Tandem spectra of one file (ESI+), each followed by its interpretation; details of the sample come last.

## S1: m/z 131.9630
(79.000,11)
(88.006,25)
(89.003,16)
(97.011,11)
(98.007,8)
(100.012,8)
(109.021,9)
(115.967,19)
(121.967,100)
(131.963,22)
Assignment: Likely inorganic or metal-containing ion. A better scan would help confirm this. Estimated probability 0.78. RT = 716 s

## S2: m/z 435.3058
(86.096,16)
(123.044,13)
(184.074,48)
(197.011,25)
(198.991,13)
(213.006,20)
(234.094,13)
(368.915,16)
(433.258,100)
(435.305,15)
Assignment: Formula: undetermined. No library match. RT = 734 s

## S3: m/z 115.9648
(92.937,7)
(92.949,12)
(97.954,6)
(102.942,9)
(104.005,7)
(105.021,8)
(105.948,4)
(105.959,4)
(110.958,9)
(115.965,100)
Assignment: Likely inorganic or metal-containing ion. Estimated probability 0.65. RT = 736 s

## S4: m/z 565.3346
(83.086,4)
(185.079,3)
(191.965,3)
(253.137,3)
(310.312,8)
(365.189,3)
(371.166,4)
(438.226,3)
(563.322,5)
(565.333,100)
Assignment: Formula: undetermined. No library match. RT = 747 s

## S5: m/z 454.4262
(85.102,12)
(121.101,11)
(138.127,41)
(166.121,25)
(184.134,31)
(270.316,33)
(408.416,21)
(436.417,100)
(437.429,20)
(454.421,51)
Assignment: Formula: undetermined. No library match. RT = 715 s

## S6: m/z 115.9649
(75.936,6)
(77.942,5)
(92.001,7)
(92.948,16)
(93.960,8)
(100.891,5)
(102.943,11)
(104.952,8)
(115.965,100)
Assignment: Likely inorganic or metal-containing ion. Estimated probability 0.65. RT = 742 s

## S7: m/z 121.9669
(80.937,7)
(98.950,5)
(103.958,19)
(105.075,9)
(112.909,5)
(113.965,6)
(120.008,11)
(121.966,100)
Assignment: Likely inorganic or metal-containing ion. Estimated probability 0.65. RT = 723 s

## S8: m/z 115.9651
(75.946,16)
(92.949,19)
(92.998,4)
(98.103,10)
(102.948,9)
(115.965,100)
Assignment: Likely inorganic or metal-containing ion. Estimated probability 0.65. RT = 740 s

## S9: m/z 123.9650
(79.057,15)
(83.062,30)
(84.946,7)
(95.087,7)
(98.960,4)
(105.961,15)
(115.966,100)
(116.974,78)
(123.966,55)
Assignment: Likely inorganic or metal-containing ion. Estimated probability 0.80. RT = 732 s

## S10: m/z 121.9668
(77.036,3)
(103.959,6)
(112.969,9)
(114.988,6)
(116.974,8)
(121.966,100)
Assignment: Likely inorganic or metal-containing ion. Estimated probability 0.65. RT = 730 s

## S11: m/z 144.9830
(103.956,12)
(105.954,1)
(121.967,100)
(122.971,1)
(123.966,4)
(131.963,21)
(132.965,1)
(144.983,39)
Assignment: Probably not a sample metabolite as such: chromium adduct ion, CrC2H7NO3+. A better scan would help confirm this. Estimated probability 0.84. RT = 717 s

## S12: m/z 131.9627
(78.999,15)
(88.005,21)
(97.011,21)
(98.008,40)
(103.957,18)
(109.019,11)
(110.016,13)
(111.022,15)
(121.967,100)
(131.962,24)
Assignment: Likely inorganic or metal-containing ion. A better scan would help confirm this. Estimated probability 0.77. RT = 728 s

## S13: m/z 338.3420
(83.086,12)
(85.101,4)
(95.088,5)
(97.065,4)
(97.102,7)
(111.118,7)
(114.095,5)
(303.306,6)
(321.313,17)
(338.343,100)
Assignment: Likely formula C22H43NO ([M+H]+, ion C22H44NO+). Class: Fatty Acyls. Estimated probability 0.91. RT = 717 s.
Fragment ions: 83.086 C6H11+; 85.101 C6H13+; 97.065 C6H9O+; 97.102 C7H13+; 111.118 C8H15+; 303.306 C22H39+ (loss of H2O + NH3); 321.313 C22H41O+ (loss of NH3); 338.343 precursor

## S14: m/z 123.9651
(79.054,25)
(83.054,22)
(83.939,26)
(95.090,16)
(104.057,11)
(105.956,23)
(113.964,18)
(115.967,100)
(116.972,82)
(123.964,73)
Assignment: Likely inorganic or metal-containing ion. Estimated probability 0.80. RT = 726 s

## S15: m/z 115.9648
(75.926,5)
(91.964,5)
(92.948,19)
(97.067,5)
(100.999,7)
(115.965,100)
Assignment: Likely inorganic or metal-containing ion. Estimated probability 0.65. RT = 743 s

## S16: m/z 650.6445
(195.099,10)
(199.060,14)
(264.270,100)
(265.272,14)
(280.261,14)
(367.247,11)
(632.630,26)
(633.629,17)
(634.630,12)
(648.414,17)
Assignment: Composition C42H84NO3+; not identified further. RT = 738 s

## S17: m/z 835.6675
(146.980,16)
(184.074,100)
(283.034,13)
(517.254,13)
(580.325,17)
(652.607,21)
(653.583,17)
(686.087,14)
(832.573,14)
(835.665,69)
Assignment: Probably SM 44:5;O2, C49H91N2O6P, as [M+H]+. RT = 724 s

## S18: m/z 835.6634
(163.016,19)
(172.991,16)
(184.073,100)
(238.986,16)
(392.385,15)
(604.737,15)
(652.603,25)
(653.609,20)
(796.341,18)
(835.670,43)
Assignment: Ion formula probably C49H92N2O6P+. A better scan would help confirm this. RT = 726 s

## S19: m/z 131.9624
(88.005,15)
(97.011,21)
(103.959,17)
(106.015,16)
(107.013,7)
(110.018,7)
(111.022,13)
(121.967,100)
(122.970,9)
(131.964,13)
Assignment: Likely inorganic or metal-containing ion. Estimated probability 0.80. RT = 724 s

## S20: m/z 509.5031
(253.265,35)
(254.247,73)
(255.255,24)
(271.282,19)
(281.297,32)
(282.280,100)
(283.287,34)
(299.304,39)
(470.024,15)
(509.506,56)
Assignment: Tentative formulas, best first: C32H65N2O2+, score 0.16. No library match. RT = 737 s

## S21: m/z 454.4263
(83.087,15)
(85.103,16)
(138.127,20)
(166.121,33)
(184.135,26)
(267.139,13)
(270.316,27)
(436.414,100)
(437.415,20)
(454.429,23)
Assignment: Composition C28H56NO3+; not identified further. RT = 718 s

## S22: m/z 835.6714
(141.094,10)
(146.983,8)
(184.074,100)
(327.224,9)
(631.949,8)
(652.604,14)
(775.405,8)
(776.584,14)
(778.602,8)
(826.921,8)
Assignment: Ion formula probably C49H92N2O6P+. RT = 717 s

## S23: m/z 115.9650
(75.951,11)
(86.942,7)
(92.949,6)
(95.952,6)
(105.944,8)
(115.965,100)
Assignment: Likely inorganic or metal-containing ion. Estimated probability 0.65. RT = 741 s

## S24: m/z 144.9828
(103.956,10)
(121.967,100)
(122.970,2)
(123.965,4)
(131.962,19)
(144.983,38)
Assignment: Probably not a sample metabolite as such: chromium adduct ion, CrC2H7NO3+. A better scan would help confirm this. Estimated probability 0.80. RT = 719 s

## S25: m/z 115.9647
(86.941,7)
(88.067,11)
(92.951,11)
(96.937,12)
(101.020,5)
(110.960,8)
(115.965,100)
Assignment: Likely inorganic or metal-containing ion. Estimated probability 0.65. RT = 738 s

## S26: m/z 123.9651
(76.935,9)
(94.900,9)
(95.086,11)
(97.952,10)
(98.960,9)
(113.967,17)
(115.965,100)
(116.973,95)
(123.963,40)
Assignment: Likely inorganic or metal-containing ion. Estimated probability 0.80. RT = 714 s

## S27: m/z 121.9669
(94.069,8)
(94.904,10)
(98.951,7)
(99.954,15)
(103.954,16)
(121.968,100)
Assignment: Likely inorganic or metal-containing ion. Estimated probability 0.65. RT = 714 s

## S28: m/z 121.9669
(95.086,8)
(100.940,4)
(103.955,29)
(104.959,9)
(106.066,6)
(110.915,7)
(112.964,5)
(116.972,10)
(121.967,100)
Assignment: Likely inorganic or metal-containing ion. Estimated probability 0.65. RT = 733 s

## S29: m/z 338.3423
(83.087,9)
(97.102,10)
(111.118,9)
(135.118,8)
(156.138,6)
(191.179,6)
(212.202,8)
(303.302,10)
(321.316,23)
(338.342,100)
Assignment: Probably FA 22:1 amide, C22H43NO, as [M+H]+. RT = 718 s

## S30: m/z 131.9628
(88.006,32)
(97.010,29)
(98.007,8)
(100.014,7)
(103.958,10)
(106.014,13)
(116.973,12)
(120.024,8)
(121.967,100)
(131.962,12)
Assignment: Likely inorganic or metal-containing ion. A better scan would help confirm this. Estimated probability 0.77. RT = 729 s

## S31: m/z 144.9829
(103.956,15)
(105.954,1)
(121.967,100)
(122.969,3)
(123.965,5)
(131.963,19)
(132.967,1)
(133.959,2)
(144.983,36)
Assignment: Probably not a sample metabolite as such: chromium adduct ion, CrC2H7NO3+. A better scan would help confirm this. Estimated probability 0.84. RT = 718 s

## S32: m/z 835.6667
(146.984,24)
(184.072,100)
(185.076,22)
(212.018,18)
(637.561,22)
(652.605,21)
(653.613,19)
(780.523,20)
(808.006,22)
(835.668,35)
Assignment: Ion formula probably C49H92N2O6P+. A better scan would help confirm this. RT = 725 s

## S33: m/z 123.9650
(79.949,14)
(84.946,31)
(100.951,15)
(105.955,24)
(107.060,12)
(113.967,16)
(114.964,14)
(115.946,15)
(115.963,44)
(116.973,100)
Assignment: Likely inorganic or metal-containing ion. Estimated probability 0.80. RT = 733 s

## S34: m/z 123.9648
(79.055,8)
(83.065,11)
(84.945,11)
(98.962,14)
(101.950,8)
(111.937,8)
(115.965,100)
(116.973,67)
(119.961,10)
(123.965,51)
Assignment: Likely inorganic or metal-containing ion. Estimated probability 0.80. RT = 735 s

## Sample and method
Mass spectrometer: maXis 4G
Run details: run type: blank
Title: Nobel twin study blood plasma
MassIVE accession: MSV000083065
